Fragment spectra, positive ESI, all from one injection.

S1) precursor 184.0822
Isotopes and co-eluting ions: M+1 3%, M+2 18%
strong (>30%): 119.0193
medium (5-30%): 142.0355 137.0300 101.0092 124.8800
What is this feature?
Reads as magnesium adduct ion (MgC7H14NO3+). Elutes at 0.0 min. CE 30.

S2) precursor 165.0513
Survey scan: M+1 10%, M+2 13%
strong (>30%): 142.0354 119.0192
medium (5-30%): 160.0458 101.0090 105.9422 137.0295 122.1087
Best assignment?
Reads as magnesium adduct ion (MgC6H9N2O2+). Elutes at 0.0 min. CE 30.

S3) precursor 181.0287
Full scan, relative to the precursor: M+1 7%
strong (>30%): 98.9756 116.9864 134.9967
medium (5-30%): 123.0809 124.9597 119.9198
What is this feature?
Reads as inorganic or metal-containing ion. Elutes at 0.0 min. CE 30.

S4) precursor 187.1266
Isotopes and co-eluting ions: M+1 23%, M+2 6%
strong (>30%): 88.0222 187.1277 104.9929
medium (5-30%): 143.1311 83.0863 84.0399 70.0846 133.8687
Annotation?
The ion is C9H19N2S+. This scan alone may not settle the call. Elutes at 0.0 min. CE 30.

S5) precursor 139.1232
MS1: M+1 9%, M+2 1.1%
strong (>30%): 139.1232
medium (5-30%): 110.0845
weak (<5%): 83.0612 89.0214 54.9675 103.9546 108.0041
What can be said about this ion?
The ion is C8H15N2+. Likely class: Azoles. Elutes at 0.2 min. CE 30.
Chance of each structure for C8H15N2 [M]+: C4mim, CCCCn1cc[n+](C)c1, p=30%; not listed, p=70%
Peak assignments: 83.0612 = C4H7N2+ loss of C4H8; 139.1232 = C8H15N2+ precursor

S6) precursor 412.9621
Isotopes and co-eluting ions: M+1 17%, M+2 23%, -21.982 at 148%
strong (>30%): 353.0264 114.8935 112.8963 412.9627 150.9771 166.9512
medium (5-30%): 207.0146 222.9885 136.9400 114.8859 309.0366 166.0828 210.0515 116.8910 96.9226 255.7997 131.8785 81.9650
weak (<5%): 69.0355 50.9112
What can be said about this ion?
Reads as inorganic or metal-containing ion. Elutes at 0.2 min. CE 30.

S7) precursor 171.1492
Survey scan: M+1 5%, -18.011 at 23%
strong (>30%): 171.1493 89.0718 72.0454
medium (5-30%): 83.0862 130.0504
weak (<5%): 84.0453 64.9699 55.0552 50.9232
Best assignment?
C9H19N2O+; most likely C9H18N2O as [M+H]+. No structure assigned. Elutes at 0.4 min. CE 30.
Chance of each structure for C9H18N2O [M+H]+: 3-Cyclohexyl-1,1-dimethylurea, CN(C)C(=O)NC1CCCCC1, p=28%; not listed, p=72%
Peak assignments: 55.0552 = C4H7+ loss of C5H12N2O; 72.0454 = C3H6NO+ loss of C6H13N; 83.0862 = C6H11+ loss of C3H8N2O; 84.0453 = C4H6NO+ loss of C5H13N; 89.0718 = C3H9N2O+ loss of C6H10; 171.1493 = C9H19N2O+ precursor

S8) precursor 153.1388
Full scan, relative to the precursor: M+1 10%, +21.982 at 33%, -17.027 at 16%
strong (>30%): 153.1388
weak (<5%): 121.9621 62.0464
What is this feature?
The ion is C9H17N2+. This scan alone may not settle the call. Elutes at 0.4 min. CE 30.

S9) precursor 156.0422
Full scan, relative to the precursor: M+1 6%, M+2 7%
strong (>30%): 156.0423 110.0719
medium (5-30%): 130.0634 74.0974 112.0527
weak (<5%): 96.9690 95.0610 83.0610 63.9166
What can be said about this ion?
Neutral losses: CO2 to 112.0527. No formula scored well. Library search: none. Elutes at 0.4 min. CE 30.

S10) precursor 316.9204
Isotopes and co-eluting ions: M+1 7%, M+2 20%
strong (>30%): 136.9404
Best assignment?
Reads as salt cluster ion (C4H9O8PNaK2+). This scan alone may not settle the call. Elutes at 0.4 min. CE 30.

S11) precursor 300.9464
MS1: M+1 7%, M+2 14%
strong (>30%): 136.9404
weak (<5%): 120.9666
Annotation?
Reads as salt cluster ion (C4H9O8PNa2K+). Elutes at 0.4 min. CE 30.

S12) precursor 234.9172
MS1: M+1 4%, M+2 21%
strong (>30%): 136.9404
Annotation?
Reads as inorganic or metal-containing ion. Elutes at 0.4 min. CE 30.

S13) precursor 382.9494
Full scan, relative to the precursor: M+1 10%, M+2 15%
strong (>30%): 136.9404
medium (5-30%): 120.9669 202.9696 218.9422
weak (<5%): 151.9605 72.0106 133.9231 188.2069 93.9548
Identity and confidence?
Reads as inorganic or metal-containing ion. Elutes at 0.4 min. CE 30.

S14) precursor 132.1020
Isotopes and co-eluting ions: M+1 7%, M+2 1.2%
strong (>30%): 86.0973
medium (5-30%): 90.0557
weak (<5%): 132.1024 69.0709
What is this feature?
Tentatively Leucine, CC(C)CC(N)C(=O)O or a related isomer (C6H13NO2, [M+H]+). Likely class: Carboxylic acids and derivatives. Elutes at 0.4 min. CE 30.
Chance of each structure for C6H13NO2 [M+H]+: Leucine, CC(C)CC(N)C(=O)O, p=55%; Isoleucine, CCC(C)C(N)C(=O)O, p=6%; not listed, p=39%
Peak assignments: 86.0973 = C5H12N+ loss of CH2O2; 90.0557 = C3H8NO2+ loss of C3H6; 132.1024 = C6H14NO2+ precursor

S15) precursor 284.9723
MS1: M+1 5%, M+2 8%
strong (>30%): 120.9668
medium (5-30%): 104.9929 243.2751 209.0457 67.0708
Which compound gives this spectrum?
Reads as inorganic or metal-containing ion. This scan alone may not settle the call. Elutes at 0.4 min. CE 30.

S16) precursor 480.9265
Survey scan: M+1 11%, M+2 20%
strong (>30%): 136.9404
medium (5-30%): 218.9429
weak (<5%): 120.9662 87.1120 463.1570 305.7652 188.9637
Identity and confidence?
Reads as inorganic or metal-containing ion. Elutes at 0.5 min. CE 30.

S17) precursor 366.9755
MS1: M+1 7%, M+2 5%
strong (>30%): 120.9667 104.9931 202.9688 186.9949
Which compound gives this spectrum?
Reads as salt cluster ion (C6H12O10PNa4+). Elutes at 0.5 min. CE 30.

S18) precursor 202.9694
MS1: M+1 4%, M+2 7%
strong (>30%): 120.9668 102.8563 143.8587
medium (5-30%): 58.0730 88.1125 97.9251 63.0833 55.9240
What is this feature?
Reads as inorganic or metal-containing ion. Elutes at 0.5 min. CE 30.

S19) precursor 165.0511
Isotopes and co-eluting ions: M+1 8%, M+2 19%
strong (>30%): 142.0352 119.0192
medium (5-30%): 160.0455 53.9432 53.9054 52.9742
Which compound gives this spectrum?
Reads as magnesium adduct ion (MgC6H9N2O2+). Elutes at 0.5 min. CE 30.

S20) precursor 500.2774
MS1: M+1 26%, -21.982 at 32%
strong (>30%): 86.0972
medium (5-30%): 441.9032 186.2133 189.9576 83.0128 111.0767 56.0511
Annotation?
No formula scored well. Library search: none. Elutes at 0.5 min. CE 30.

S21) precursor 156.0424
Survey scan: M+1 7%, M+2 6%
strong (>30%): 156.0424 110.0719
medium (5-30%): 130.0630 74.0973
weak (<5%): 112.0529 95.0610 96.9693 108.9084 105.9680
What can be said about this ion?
No formula scored well. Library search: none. Elutes at 0.6 min. CE 30.

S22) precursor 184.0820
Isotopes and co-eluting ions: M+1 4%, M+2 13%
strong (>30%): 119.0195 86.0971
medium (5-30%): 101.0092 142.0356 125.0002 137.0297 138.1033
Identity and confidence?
Neutral losses: C3H6 to 142.0356. No formula scored well. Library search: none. Elutes at 0.6 min. CE 30.

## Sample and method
Source: Homo sapiens
Acquired on: Thermo Q Exactive Orbitrap
Material: whole blood
Method: reversed-phase C18, positive mode
Clinical group: healthy control
Extract: methanol
Sample: sample source: Whole blood; disease state: Healthy control
Title: Untargeted lipidomics characterization of blood samples from patients with maple syrup urine disease (MSUD) in comparison to healthy controls
Accession: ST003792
